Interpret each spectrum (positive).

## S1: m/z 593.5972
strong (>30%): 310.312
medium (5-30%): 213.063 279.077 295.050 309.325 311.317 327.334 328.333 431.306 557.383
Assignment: Best ion formula, uncertain: C38H77N2O2+. This scan alone may not settle the call. tR 11.0 min.

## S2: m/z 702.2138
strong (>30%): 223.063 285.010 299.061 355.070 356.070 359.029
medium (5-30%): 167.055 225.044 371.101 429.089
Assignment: Reads as siloxane background ion. tR 10.6 min.

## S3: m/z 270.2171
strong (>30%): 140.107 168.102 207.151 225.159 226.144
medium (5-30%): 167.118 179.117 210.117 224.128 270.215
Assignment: Ion C14H28N3O2+, likely [M+H]+ of C14H27N3O2; structure open. This scan alone may not settle the call. tR 11.3 min.
Annotated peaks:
m/z 140.107 C8H14NO+
m/z 167.118 C9H15N2O+
m/z 168.102 C9H14NO2+
m/z 225.159 C12H21N2O2+ loss of C2H7N
m/z 270.215 C14H28N3O2+ precursor

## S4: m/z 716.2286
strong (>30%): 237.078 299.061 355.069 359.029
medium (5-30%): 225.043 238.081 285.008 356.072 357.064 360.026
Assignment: Reads as siloxane background ion. tR 11.4 min.

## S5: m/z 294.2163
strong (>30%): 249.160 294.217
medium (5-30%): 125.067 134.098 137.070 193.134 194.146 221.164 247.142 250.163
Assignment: Best ion formula, uncertain: C16H28N3O2+. This scan alone may not settle the call. tR 10.6 min.
Annotated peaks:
m/z 137.070 C7H9N2O+
m/z 221.164 C13H21N2O+ loss of C3H7NO
m/z 249.160 C14H21N2O2+ loss of C2H7N
m/z 294.217 C16H28N3O2+ precursor

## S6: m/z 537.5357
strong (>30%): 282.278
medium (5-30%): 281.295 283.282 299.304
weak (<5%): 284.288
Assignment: [M+H]+ of C34H68N2O2; a weak lead is N-[2-(hexadecanoylamino)ethyl]hexadecanamide, CCCCCCCCCCCCCCCC(=O)NCCNC(=O)CCCCCCCCCCCCCCC or something close to it. tR 10.5 min.
Annotated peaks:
m/z 281.295 C18H37N2+
m/z 282.278 C18H36NO+
m/z 299.304 C18H39N2O+
Ranked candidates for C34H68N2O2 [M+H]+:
N-[2-(hexadecanoylamino)ethyl]hexadecanamide, CCCCCCCCCCCCCCCC(=O)NCCNC(=O)CCCCCCCCCCCCCCC, p=0.68
other, p=0.32

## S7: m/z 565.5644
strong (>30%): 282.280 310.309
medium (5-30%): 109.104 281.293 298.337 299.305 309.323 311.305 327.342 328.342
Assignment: Ion formula C36H73N2O2+; adduct and structure open. This scan alone may not settle the call. tR 10.8 min.

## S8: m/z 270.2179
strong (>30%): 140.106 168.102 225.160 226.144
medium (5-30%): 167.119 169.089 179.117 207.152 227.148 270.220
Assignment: Best ion formula, uncertain: C14H28N3O2+. This scan alone may not settle the call. tR 11.2 min.

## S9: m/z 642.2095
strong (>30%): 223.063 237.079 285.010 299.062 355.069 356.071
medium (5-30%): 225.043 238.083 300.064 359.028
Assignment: Reads as siloxane background ion. tR 10.9 min.

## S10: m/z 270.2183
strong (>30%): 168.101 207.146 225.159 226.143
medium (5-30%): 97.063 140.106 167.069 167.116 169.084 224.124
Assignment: Ion C14H28N3O2+, likely [M+H]+ of C14H27N3O2; structure open. This scan alone may not settle the call. tR 11.3 min.
Annotated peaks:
m/z 140.106 C8H14NO+
m/z 167.116 C9H15N2O+
m/z 168.101 C9H14NO2+
m/z 225.159 C12H21N2O2+ loss of C2H7N

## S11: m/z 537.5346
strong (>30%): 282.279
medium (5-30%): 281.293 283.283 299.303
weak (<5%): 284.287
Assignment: [M+H]+ of C34H68N2O2; a weak lead is N-[2-(hexadecanoylamino)ethyl]hexadecanamide, CCCCCCCCCCCCCCCC(=O)NCCNC(=O)CCCCCCCCCCCCCCC or something close to it. tR 11.0 min.
Annotated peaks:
m/z 281.293 C18H37N2+
m/z 282.279 C18H36NO+
m/z 299.303 C18H39N2O+
Ranked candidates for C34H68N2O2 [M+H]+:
N-[2-(hexadecanoylamino)ethyl]hexadecanamide, CCCCCCCCCCCCCCCC(=O)NCCNC(=O)CCCCCCCCCCCCCCC, p=0.68
other, p=0.32

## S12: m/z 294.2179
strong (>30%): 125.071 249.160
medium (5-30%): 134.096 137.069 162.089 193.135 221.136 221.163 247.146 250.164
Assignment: Losses from the precursor: C2H7N to 249.160. Small ions: 134.096 C9H12N+, 125.071 C6H9N2O+. tR 11.1 min.

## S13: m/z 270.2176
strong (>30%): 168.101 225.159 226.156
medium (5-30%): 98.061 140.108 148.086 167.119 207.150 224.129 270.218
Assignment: Ion C14H28N3O2+, likely [M+H]+ of C14H27N3O2; structure open. This scan alone may not settle the call. tR 10.9 min.
Annotated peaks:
m/z 148.086 C8H10N3+
m/z 168.101 C9H14NO2+
m/z 225.159 C12H21N2O2+ loss of C2H7N
m/z 270.218 C14H28N3O2+ precursor

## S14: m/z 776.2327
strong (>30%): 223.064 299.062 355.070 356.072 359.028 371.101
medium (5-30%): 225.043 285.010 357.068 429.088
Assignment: Reads as siloxane background ion. tR 11.0 min.

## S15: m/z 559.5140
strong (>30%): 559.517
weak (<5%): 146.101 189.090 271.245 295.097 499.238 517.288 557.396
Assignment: Ion formula C34H68N2NaO2+; adduct and structure open. Another ion of the same compound would help confirm this. tR 10.4 min.

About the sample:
Instrument: maXis
Sample metadata: run type: blank
Dataset: C.acnes and S.aureus BHI coculture
MassIVE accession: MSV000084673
